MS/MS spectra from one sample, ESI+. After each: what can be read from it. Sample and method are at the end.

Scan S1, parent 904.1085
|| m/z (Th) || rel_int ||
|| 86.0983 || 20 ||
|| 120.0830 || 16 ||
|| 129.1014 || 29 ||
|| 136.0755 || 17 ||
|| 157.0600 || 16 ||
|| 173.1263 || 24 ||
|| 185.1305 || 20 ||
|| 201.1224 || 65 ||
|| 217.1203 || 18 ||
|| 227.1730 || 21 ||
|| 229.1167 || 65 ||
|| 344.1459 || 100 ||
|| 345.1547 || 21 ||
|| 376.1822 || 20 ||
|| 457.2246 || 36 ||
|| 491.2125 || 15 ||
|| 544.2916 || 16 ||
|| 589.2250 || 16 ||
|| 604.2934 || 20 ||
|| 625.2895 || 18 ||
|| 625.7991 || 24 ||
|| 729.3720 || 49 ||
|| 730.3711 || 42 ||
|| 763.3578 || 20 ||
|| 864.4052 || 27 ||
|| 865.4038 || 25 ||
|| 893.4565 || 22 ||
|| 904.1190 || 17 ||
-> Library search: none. Formula: undetermined. Fragments with one fitting formula: 157.0600 C6H9N2O3+, 136.0755 C8H10NO+. Often a marker: 136.0755 (tyrosine immonium); isomers are possible. It comes off at 4.9 min.

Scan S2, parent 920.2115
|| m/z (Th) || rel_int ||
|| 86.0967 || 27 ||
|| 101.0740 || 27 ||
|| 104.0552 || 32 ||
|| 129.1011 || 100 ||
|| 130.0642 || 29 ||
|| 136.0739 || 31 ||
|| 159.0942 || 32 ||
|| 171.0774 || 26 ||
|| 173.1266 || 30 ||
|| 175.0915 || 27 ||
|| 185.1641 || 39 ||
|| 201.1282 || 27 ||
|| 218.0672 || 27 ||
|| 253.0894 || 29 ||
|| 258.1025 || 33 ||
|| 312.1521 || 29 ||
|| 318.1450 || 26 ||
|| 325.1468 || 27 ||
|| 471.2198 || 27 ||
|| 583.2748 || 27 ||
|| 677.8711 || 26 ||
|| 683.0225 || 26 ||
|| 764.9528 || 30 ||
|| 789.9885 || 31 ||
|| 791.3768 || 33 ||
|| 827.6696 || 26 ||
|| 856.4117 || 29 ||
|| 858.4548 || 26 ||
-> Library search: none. Formula: undetermined. Fragments with one fitting formula: 130.0642 C9H8N+, 86.0967 C5H12N+. Often a marker: 130.0642 (indole methylene), 86.0967 (leucine or isoleucine immonium); isomers are possible. It comes off at 5.1 min.

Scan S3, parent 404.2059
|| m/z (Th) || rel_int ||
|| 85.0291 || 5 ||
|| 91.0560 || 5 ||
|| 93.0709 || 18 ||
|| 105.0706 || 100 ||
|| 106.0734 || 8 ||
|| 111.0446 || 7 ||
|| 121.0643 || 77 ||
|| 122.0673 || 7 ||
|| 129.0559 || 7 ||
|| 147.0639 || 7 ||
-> Best ion formula, uncertain: C22H30NO6+. This ion alone may not settle the call. It comes off at 5.2 min.
Fragment ions: m/z 121.0643 C8H9O+; m/z 111.0446 C6H7O2+; m/z 105.0706 C8H9+; m/z 85.0291 C4H5O2+

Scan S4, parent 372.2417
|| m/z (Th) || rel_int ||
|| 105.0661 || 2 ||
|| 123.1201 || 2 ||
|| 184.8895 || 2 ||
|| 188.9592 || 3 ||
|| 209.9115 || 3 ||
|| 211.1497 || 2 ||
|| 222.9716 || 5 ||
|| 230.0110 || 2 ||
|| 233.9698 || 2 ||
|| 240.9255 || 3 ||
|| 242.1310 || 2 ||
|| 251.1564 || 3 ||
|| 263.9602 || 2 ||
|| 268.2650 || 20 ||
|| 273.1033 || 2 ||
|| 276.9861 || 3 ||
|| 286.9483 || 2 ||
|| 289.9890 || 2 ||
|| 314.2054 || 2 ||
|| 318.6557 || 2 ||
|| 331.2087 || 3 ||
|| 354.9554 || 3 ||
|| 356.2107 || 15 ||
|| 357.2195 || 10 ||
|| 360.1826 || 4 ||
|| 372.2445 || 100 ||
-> Best ion formula, uncertain: C25H30N3+. It comes off at 5.8 min.

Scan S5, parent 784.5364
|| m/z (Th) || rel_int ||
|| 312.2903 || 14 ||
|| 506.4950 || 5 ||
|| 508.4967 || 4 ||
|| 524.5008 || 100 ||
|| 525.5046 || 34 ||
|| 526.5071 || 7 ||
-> Likely formula C39H78NO12P ([M+H]+, ion C39H79NO12P+). Class: Sphingolipids. A better scan would help confirm this. It comes off at 7.8 min.
Fragment ions: m/z 524.5008 C33H66NO3+; m/z 506.4950 C33H64NO2+; m/z 312.2903 C19H38NO2+

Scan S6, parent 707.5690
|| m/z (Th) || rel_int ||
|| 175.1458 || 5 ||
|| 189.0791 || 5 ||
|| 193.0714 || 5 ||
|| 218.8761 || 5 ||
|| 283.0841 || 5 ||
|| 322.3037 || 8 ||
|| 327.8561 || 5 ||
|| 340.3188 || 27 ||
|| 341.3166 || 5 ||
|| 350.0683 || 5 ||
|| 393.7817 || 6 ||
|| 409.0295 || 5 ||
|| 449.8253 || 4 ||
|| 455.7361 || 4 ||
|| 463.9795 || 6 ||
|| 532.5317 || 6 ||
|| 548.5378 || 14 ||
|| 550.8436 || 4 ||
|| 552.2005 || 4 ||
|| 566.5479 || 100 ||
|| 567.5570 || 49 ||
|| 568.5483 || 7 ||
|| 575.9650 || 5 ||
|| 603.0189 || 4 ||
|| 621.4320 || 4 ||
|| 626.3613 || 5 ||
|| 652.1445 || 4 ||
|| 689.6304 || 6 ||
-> A weak lead: PE-Cer 36:0;O3, C38H79N2O7P, [M+H]+. It comes off at 8.1 min.
Fragment ions: m/z 566.5479 C36H72NO3+; m/z 548.5378 C36H70NO2+; m/z 341.3166 C20H41N2O2+; m/z 340.3188 C21H42NO2+

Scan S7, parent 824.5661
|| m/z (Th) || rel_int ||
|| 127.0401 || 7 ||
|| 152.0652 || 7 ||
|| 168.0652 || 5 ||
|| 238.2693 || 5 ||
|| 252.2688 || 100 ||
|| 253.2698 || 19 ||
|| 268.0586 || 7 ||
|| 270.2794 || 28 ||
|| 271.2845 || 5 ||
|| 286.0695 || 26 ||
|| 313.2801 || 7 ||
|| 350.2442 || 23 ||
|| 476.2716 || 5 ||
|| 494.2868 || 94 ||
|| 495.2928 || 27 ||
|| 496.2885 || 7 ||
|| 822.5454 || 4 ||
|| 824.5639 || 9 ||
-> A weak lead: PI-Cer 36:1;O3, C42H82NO12P, [M+H]+. It comes off at 9.1 min.
Fragment ions: m/z 824.5639 precursor; m/z 494.2868 C23H45NO8P+; m/z 350.2442 C17H37NO4P+; m/z 270.2794 C17H36NO+; m/z 252.2688 C17H34N+; m/z 168.0652 C8H10NO3+

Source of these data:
Organism: Mus musculus
Acquired on: impact
Material: caecum tissue
Method: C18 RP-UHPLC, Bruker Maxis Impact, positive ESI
Health: healthy
Extract: methanol-water (1:1)
Title: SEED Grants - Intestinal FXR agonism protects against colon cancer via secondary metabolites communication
Tags: SEED Grants, Mouse, GNPS, Metabolomics
